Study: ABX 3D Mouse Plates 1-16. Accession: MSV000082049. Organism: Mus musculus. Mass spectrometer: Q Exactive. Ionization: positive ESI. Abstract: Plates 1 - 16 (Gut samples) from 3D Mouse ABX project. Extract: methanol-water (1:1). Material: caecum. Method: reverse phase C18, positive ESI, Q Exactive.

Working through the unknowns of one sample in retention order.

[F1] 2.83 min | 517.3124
ion at 60.045, 50 = C2H6NO+ | ion at 70.065, 392 = C4H8N+ | ion at 72.081, 1000 = C4H10N+ | ion at 73.084, 37 | ion at 74.060, 104 = C3H8NO+ | ion at 84.045, 116 = C4H6NO+ | ion at 84.081, 120 = C5H10N+ | ion at 86.097, 953 = C5H12N+ | ion at 87.100, 55 | ion at 102.055, 156 = C4H8NO2+ | ion at 106.050, 44 = C3H8NO3+ | ion at 110.071, 135 = C5H8N3+ | ion at 120.081, 170 = C8H10N+ | ion at 129.103, 170 = C6H13N2O+ | ion at 130.086, 61 = C6H12NO2+ | ion at 132.053, 34 | ion at 136.076, 40 | ion at 143.081, 42 = C6H11N2O2+ | ion at 143.118, 109 = C7H15N2O+ | ion at 147.113, 38 | ion at 157.134, 113 = C8H17N2O+ | ion at 169.134, 40 | ion at 171.113, 33 | ion at 173.129, 35 | ion at 183.113, 58 = C9H15N2O2+ | ion at 185.165, 45 = C10H21N2O+ | ion at 187.108, 53 = C8H15N2O3+ | ion at 187.145, 58 = C9H19N2O2+ | ion at 201.123, 49 = C9H17N2O3+ | ion at 215.104, 39 | ion at 215.139, 155 = C10H19N2O3+ | ion at 245.137, 106 | ion at 291.141, 210 = C9H19N6O5+ | ion at 358.220, 34 | ion at 404.227, 309 = C18H31N5NaO4+ | ion at 517.311, 471 = precursor
Annotation?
C24H42N6NaO5+; most likely C24H42N6O5 as [M+Na]+. No structure assigned. This ion alone may not settle the call.

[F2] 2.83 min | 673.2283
ion at 70.065, 524 = C4H8N+ | ion at 72.081, 599 = C4H10N+ | ion at 84.044, 264 = C4H6NO+ | ion at 84.081, 56 = C5H10N+ | ion at 86.097, 1000 = C5H12N+ | ion at 92.935, 37 | ion at 98.999, 38 | ion at 101.071, 60 = C4H9N2O+ | ion at 110.071, 95 = C5H8N3+ | ion at 116.071, 238 = C5H10NO2+ | ion at 120.081, 88 = C8H10N+ | ion at 124.087, 46 = C6H10N3+ | ion at 126.055, 58 = C6H8NO2+ | ion at 129.066, 44 = C5H9N2O2+ | ion at 129.102, 82 = C6H13N2O+ | ion at 136.076, 247 = C8H10NO+ | ion at 141.102, 50 = C7H13N2O+ | ion at 143.118, 57 = C7H15N2O+ | ion at 155.119, 49 = C8H15N2O+ | ion at 157.076, 81 = C10H9N2+ | ion at 159.092, 172 = C10H11N2+ | ion at 183.113, 58 = C9H15N2O2+ | ion at 185.167, 45 | ion at 187.087, 56 = C11H11N2O+ | ion at 199.180, 68 = C11H23N2O+ | ion at 201.087, 50 = C8H13N2O4+ | ion at 201.124, 103 = C9H17N2O3+ | ion at 202.098, 104 = C11H12N3O+ | ion at 204.115, 98 | ion at 231.097, 53 = C9H15N2O5+ | ion at 285.135, 80 | ion at 313.128, 296 | ion at 415.392, 45 | ion at 476.194, 64 | ion at 508.220, 49 | ion at 519.244, 59
Which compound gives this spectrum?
C30H37N6O10S+; most likely C30H36N6O10S as [M+H]+. No structure assigned.

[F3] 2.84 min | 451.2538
ion at 70.065, 447 = C4H8N+ | ion at 72.081, 401 = C4H10N+ | ion at 74.061, 40 = C3H8NO+ | ion at 84.045, 98 = C4H6NO+ | ion at 84.081, 208 = C5H10N+ | ion at 86.097, 1000 = C5H12N+ | ion at 87.056, 22 | ion at 101.071, 45 = C4H9N2O+ | ion at 102.055, 53 = C4H8NO2+ | ion at 104.053, 34 | ion at 110.071, 188 = C5H8N3+ | ion at 120.081, 359 = C8H10N+ | ion at 129.102, 135 = C6H13N2O+ | ion at 130.086, 101 = C6H12NO2+ | ion at 136.076, 97 = C8H10NO+ | ion at 141.102, 29 | ion at 147.113, 53 = C6H15N2O2+ | ion at 166.088, 31 | ion at 173.128, 24 | ion at 176.107, 51 = C11H14NO+ | ion at 187.145, 46 = C9H19N2O2+ | ion at 188.035, 27 | ion at 200.140, 39 | ion at 201.123, 30 | ion at 203.140, 38 | ion at 225.083, 24 | ion at 249.125, 37 | ion at 273.166, 39 | ion at 278.024, 23 | ion at 295.094, 29 | ion at 299.183, 108 = C14H25N3O4+• | ion at 308.160, 30 | ion at 338.169, 93 | ion at 339.166, 108 = C15H23N4O5+ | ion at 352.222, 140 = C18H30N3O4+ (loss of C4H5NO2) | ion at 421.242, 27
Annotation?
Best ion formula, uncertain: C22H35N4O6+. This ion alone may not settle the call.

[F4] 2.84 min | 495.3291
ion at 56.050, 15 | ion at 70.065, 175 = C4H8N+ | ion at 72.081, 130 = C4H10N+ | ion at 74.061, 22 | ion at 84.045, 63 = C4H6NO+ | ion at 84.081, 108 = C5H10N+ | ion at 86.097, 616 = C5H12N+ | ion at 87.055, 28 | ion at 88.040, 27 | ion at 101.071, 17 | ion at 102.055, 18 | ion at 110.071, 1000 = C5H8N3+ | ion at 111.075, 15 | ion at 120.081, 109 = C8H10N+ | ion at 129.103, 73 = C6H13N2O+ | ion at 130.086, 59 = C6H12NO2+ | ion at 136.076, 87 = C8H10NO+ | ion at 138.057, 20 | ion at 138.066, 112 = C6H8N3O+ | ion at 147.113, 28 | ion at 156.077, 16 | ion at 173.129, 79 = C8H17N2O2+ | ion at 178.134, 334 = C10H16N3+ | ion at 199.181, 78 = C11H23N2O+ | ion at 200.138, 25 | ion at 201.125, 16 | ion at 206.130, 53 = C11H16N3O+ | ion at 223.156, 777 = C11H19N4O+ | ion at 227.177, 24 | ion at 245.186, 18 | ion at 251.150, 574 = C12H19N4O2+ | ion at 252.155, 18 | ion at 335.055, 15 | ion at 346.224, 192 = C18H28N5O2+ | ion at 364.236, 54 = C18H30N5O3+ | ion at 495.326, 83 = precursor
Best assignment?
C24H43N6O5+; most likely C24H42N6O5 as [M+H]+. No structure assigned.

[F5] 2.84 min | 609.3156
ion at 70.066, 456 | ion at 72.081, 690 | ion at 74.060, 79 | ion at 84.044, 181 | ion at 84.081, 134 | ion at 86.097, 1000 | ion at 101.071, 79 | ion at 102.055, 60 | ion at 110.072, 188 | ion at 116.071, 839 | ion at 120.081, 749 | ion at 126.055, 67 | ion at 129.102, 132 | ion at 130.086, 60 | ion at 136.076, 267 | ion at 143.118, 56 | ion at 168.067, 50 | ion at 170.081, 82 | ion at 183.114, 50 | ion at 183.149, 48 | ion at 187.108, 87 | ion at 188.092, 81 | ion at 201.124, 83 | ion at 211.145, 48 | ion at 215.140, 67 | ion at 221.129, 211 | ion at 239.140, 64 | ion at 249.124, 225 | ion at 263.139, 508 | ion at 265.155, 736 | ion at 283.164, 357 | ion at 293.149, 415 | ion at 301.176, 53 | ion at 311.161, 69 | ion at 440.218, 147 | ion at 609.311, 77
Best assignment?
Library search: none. No formula scored well. Low-mass fragments fit 143.118 C7H15N2O+, 120.081 C8H10N+, 116.071 C5H10NO2+, 102.055 C4H8NO2+, 101.071 C4H9N2O+, 86.097 C5H12N+, 84.081 C5H10N+, 84.044 C4H6NO+, 74.060 C3H8NO+, 72.081 C4H10N+, 70.066 C4H8N+. Commonly read as 120.081 (phenylalanine immonium), 86.097 (leucine or isoleucine immonium), 84.044 (glutamate or glutamine fragment), though other structures fit.

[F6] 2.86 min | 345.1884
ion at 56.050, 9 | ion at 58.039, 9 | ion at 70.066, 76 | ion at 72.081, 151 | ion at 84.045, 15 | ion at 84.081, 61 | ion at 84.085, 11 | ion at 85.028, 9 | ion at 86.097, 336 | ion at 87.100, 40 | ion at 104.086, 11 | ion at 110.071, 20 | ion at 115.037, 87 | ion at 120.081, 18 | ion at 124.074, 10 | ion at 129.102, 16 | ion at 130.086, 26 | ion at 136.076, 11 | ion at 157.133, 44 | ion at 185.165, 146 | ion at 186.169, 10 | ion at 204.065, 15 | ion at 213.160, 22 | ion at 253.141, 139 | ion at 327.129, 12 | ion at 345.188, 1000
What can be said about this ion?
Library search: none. Formula candidates: C13H25N6O5+ 0.19. Low-mass fragments fit 120.081 C8H10N+, 110.071 C5H8N3+, 86.097 C5H12N+, 84.081 C5H10N+, 72.081 C4H10N+, 70.066 C4H8N+. Commonly read as 86.097 (leucine or isoleucine immonium), 84.081 (lysine or pipecolate immonium), 70.066 (proline immonium), though other structures fit.

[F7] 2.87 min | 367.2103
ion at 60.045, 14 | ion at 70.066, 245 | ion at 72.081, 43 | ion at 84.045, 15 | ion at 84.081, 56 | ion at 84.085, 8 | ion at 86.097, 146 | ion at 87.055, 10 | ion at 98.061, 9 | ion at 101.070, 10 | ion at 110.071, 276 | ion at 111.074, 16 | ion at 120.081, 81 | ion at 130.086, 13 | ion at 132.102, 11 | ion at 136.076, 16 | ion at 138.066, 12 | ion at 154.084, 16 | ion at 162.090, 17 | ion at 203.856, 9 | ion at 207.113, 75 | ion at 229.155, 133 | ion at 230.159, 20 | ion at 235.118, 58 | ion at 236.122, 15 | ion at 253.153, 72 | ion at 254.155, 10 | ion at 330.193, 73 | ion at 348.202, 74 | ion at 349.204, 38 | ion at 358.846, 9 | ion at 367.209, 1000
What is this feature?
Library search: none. No formula scored well. Low-mass fragments fit 120.081 C8H10N+, 86.097 C5H12N+, 84.081 C5H10N+, 84.045 C4H6NO+, 72.081 C4H10N+, 70.066 C4H8N+. Commonly read as 120.081 (phenylalanine immonium), 86.097 (leucine or isoleucine immonium), 84.081 (lysine or pipecolate immonium), though other structures fit.

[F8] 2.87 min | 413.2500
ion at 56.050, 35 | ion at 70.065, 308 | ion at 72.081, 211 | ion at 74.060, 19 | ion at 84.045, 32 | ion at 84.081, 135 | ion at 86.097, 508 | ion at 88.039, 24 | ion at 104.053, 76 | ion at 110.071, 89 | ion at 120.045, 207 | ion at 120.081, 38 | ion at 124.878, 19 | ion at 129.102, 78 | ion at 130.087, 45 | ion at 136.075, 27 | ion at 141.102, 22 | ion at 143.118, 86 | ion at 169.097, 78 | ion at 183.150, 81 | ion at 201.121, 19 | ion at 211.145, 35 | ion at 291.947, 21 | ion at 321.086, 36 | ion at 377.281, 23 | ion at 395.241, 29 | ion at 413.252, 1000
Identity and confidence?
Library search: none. Formula candidates: C18H33N6O5+ 0.30. Low-mass fragments fit 143.118 C7H15N2O+, 130.087 C6H12NO2+, 120.081 C8H10N+, 86.097 C5H12N+, 84.081 C5H10N+, 84.045 C4H6NO+, 72.081 C4H10N+, 70.065 C4H8N+, 56.050 C3H6N+. Commonly read as 86.097 (leucine or isoleucine immonium), 84.081 (lysine or pipecolate immonium), 70.065 (proline immonium), though other structures fit.

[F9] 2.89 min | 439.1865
ion at 70.066, 386 = C4H8N+ | ion at 72.081, 807 = C4H10N+ | ion at 84.045, 37 | ion at 84.081, 148 = C5H10N+ | ion at 86.097, 428 = C5H12N+ | ion at 88.040, 47 = C3H6NO2+ | ion at 98.060, 34 | ion at 110.072, 153 | ion at 116.071, 43 = C5H10NO2+ | ion at 120.081, 153 = C8H10N+ | ion at 126.055, 46 = C6H8NO2+ | ion at 129.102, 130 = C6H13N2O+ | ion at 130.086, 44 = C6H12NO2+ | ion at 136.075, 35 | ion at 147.044, 643 = C9H7O2+ | ion at 148.048, 45 | ion at 169.097, 39 | ion at 183.150, 50 = C10H19N2O+ | ion at 201.055, 1000 = C12H9O3+ | ion at 203.118, 49 = C12H15N2O+ | ion at 204.102, 653 = C12H14NO2+ | ion at 205.106, 50 | ion at 206.118, 124 = C12H16NO2+ | ion at 218.118, 38 | ion at 221.129, 35 | ion at 256.061, 733 = C14H10NO4+ | ion at 275.176, 105 = C16H23N2O2+ | ion at 291.065, 121 = C18H11O4+ | ion at 292.201, 258 | ion at 293.205, 40 | ion at 294.217, 113 | ion at 298.108, 236 = C17H16NO4+ | ion at 315.136, 84 = C17H19N2O4+ | ion at 323.092, 607 = C19H15O5+ | ion at 422.160, 456 = C24H24NO6+ (loss of NH3) | ion at 439.187, 702 = precursor
Annotation?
C24H27N2O6+; most likely C24H26N2O6 as [M+H]+. No structure assigned.

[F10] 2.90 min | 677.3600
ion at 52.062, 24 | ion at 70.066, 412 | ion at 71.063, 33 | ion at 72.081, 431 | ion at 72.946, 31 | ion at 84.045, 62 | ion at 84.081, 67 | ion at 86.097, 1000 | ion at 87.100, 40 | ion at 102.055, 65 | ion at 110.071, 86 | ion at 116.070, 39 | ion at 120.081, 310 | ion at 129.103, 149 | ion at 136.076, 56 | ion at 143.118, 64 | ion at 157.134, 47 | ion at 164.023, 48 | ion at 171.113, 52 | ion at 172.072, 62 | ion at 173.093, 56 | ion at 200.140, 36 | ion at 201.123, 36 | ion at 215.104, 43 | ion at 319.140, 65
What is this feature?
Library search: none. No formula scored well. Low-mass fragments fit 143.118 C7H15N2O+, 129.103 C6H13N2O+, 120.081 C8H10N+, 102.055 C4H8NO2+, 86.097 C5H12N+, 84.081 C5H10N+, 84.045 C4H6NO+, 72.081 C4H10N+, 70.066 C4H8N+. Commonly read as 120.081 (phenylalanine immonium), 86.097 (leucine or isoleucine immonium), 70.066 (proline immonium), though other structures fit.

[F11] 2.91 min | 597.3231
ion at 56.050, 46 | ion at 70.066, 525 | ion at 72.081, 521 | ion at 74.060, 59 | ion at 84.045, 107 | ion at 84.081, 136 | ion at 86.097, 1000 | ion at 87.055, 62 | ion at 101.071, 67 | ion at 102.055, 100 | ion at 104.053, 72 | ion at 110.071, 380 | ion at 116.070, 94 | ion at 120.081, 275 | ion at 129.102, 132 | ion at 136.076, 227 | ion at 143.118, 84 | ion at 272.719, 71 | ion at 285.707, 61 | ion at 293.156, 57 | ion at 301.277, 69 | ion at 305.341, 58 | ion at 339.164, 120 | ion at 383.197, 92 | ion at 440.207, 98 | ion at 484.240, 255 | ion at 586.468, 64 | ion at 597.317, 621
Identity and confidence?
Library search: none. No formula scored well. Low-mass fragments fit 143.118 C7H15N2O+, 120.081 C8H10N+, 116.070 C5H10NO2+, 102.055 C4H8NO2+, 101.071 C4H9N2O+, 87.055 C3H7N2O+, 86.097 C5H12N+, 84.081 C5H10N+, 84.045 C4H6NO+, 74.060 C3H8NO+, 72.081 C4H10N+, 70.066 C4H8N+. Commonly read as 120.081 (phenylalanine immonium), 86.097 (leucine or isoleucine immonium), 70.066 (proline immonium), though other structures fit.

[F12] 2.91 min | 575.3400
ion at 56.050, 39 | ion at 70.066, 355 = C4H8N+ | ion at 72.081, 274 = C4H10N+ | ion at 74.060, 54 = C3H8NO+ | ion at 84.045, 93 = C4H6NO+ | ion at 84.081, 113 = C5H10N+ | ion at 86.097, 1000 = C5H12N+ | ion at 87.100, 38 | ion at 104.053, 49 | ion at 110.071, 117 = C5H8N3+ | ion at 116.071, 56 = C5H10NO2+ | ion at 120.081, 128 = C8H10N+ | ion at 129.102, 108 = C6H13N2O+ | ion at 130.050, 27 | ion at 130.065, 30 | ion at 130.087, 27 | ion at 132.102, 31 | ion at 136.076, 31 | ion at 143.118, 91 = C7H15N2O+ | ion at 145.097, 32 | ion at 147.113, 55 = C6H15N2O2+ | ion at 159.077, 94 = C6H11N2O3+ | ion at 169.134, 83 = C9H17N2O+ | ion at 171.114, 27 | ion at 173.093, 41 = C7H13N2O3+ | ion at 173.129, 28 | ion at 185.094, 27 | ion at 185.165, 25 | ion at 187.086, 24 | ion at 197.129, 50 = C10H17N2O2+ | ion at 199.181, 26 | ion at 201.123, 101 = C9H17N2O3+ | ion at 243.135, 48 | ion at 272.162, 124 = C12H22N3O4+ | ion at 286.177, 33 | ion at 538.615, 24
Best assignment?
Best ion formula, uncertain: C25H47N6O9+.

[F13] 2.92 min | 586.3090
ion at 70.066, 1000 = C4H8N+ | ion at 72.081, 309 = C4H10N+ | ion at 84.045, 245 = C4H6NO+ | ion at 84.081, 138 = C5H10N+ | ion at 86.097, 907 = C5H12N+ | ion at 88.039, 46 = C3H6NO2+ | ion at 102.055, 564 = C4H8NO2+ | ion at 110.071, 139 = C5H8N3+ | ion at 116.071, 126 = C5H10NO2+ | ion at 120.080, 196 = C8H10N+ | ion at 129.102, 109 = C6H13N2O+ | ion at 132.102, 142 = C6H14NO2+ | ion at 136.076, 152 = C8H10NO+ | ion at 155.082, 46 = C7H11N2O2+ | ion at 166.051, 58 = C8H8NO3+ | ion at 169.134, 39 | ion at 182.082, 48 = C9H12NO3+ | ion at 183.149, 40 | ion at 185.092, 478 = C8H13N2O3+ | ion at 195.077, 129 = C9H11N2O3+ | ion at 196.061, 48 = C9H10NO4+ | ion at 197.129, 52 = C10H17N2O2+ | ion at 199.108, 51 = C9H15N2O3+ | ion at 213.088, 420 = C9H13N2O4+ | ion at 215.141, 45 | ion at 227.103, 164 = C10H15N2O4+ | ion at 243.135, 36 | ion at 244.094, 42 = C9H14N3O5+ | ion at 251.138, 186 | ion at 295.165, 219 = C15H23N2O4+ | ion at 296.169, 48 | ion at 323.161, 117 = C16H23N2O5+ | ion at 324.120, 65 = C14H18N3O6+ | ion at 342.130, 639 = C14H20N3O7+ | ion at 357.216, 35 | ion at 455.215, 124 = C20H31N4O8+
Annotation?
Tentatively CCC(C)C(NC(=O)C(CC(=O)O)NC(=O)C(NC(=O)C1CCCN1C(=O)C(N)CCC(=O)O)C(C)CC)C(=O)O or a related isomer (C26H43N5O10, [M+H]+). Likely class: Polypeptides.

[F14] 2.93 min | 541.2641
ion at 69.070, 82 = C5H9+ | ion at 70.066, 394 = C4H8N+ | ion at 72.081, 234 = C4H10N+ | ion at 74.060, 20 | ion at 84.045, 88 = C4H6NO+ | ion at 84.081, 146 = C5H10N+ | ion at 86.097, 1000 = C5H12N+ | ion at 88.039, 20 | ion at 88.102, 19 | ion at 100.076, 108 = C5H10NO+ | ion at 101.071, 24 | ion at 102.055, 26 | ion at 110.071, 152 = C5H8N3+ | ion at 116.071, 24 | ion at 120.081, 433 = C8H10N+ | ion at 129.102, 127 = C6H13N2O+ | ion at 130.087, 95 = C6H12NO2+ | ion at 136.076, 129 = C8H10NO+ | ion at 138.053, 26 | ion at 147.113, 59 = C6H15N2O2+ | ion at 156.078, 27 | ion at 171.149, 36 | ion at 183.114, 20 | ion at 186.124, 21 | ion at 188.069, 39 | ion at 197.129, 20 | ion at 200.139, 22 | ion at 206.118, 85 = C12H16NO2+ | ion at 217.134, 41 = C13H17N2O+ | ion at 233.166, 77 = C14H21N2O+ | ion at 253.117, 22 | ion at 301.154, 69 | ion at 398.207, 29 | ion at 400.186, 41 | ion at 497.237, 150 | ion at 541.264, 287 = precursor
Identity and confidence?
Best ion formula, uncertain: C26H38N4NaO7+. This ion alone may not settle the call.

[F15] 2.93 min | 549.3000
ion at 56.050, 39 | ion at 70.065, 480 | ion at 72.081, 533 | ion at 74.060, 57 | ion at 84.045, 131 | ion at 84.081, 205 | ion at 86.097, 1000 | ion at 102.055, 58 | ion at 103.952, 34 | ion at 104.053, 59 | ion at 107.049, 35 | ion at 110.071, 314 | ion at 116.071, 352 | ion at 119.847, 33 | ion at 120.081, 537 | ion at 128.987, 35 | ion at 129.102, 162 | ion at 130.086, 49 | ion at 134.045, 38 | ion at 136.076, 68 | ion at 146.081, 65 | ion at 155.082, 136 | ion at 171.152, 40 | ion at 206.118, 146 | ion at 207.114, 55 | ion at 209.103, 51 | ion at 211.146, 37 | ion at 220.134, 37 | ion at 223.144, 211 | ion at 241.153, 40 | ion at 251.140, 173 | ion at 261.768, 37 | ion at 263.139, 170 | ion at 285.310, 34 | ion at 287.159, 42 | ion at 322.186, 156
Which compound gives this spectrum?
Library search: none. No formula scored well. Low-mass fragments fit 146.081 C6H12NO3+, 136.076 C8H10NO+, 120.081 C8H10N+, 116.071 C5H10NO2+, 110.071 C5H8N3+, 102.055 C4H8NO2+, 86.097 C5H12N+, 84.081 C5H10N+, 84.045 C4H6NO+, 74.060 C3H8NO+, 72.081 C4H10N+, 70.065 C4H8N+. Commonly read as 120.081 (phenylalanine immonium), 110.071 (histidine immonium), 86.097 (leucine or isoleucine immonium), though other structures fit.

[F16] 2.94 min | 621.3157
ion at 70.065, 318 = C4H8N+ | ion at 72.081, 199 = C4H10N+ | ion at 74.060, 49 = C3H8NO+ | ion at 84.045, 96 = C4H6NO+ | ion at 86.097, 728 = C5H12N+ | ion at 87.056, 44 = C3H7N2O+ | ion at 110.071, 98 = C5H8N3+ | ion at 116.071, 1000 = C5H10NO2+ | ion at 120.081, 873 = C8H10N+ | ion at 136.076, 143 = C8H10NO+ | ion at 166.050, 50 = C8H8NO3+ | ion at 169.134, 133 = C9H17N2O+ | ion at 187.144, 184 = C9H19N2O2+ | ion at 200.092, 92 = C9H14NO4+ | ion at 200.140, 124 = C9H18N3O2+ | ion at 215.140, 50 = C10H19N2O3+ | ion at 218.103, 90 = C9H16NO5+ | ion at 221.128, 207 = C12H17N2O2+ | ion at 233.129, 42 = C13H17N2O2+ | ion at 249.123, 140 = C13H17N2O3+ | ion at 251.139, 279 = C13H19N2O3+ | ion at 253.155, 129 = C13H21N2O3+ | ion at 263.139, 813 = C14H19N2O3+ | ion at 265.155, 503 = C14H21N2O3+ | ion at 269.150, 48 = C13H21N2O4+ | ion at 279.134, 217 = C14H19N2O4+ | ion at 281.149, 52 = C14H21N2O4+ | ion at 293.150, 275 = C15H21N2O4+ | ion at 295.165, 731 = C15H23N2O4+ | ion at 313.176, 300 = C15H25N2O5+ | ion at 323.160, 315 = C16H23N2O5+ | ion at 331.186, 159 = C15H27N2O6+ | ion at 341.171, 46 = C16H25N2O6+ | ion at 426.203, 55 = C23H28N3O5+ | ion at 440.219, 132 = C24H30N3O5+ | ion at 470.229, 94 = C25H32N3O6+
Best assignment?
C30H45N4O10+; most likely C30H44N4O10 as [M+H]+. No structure assigned.
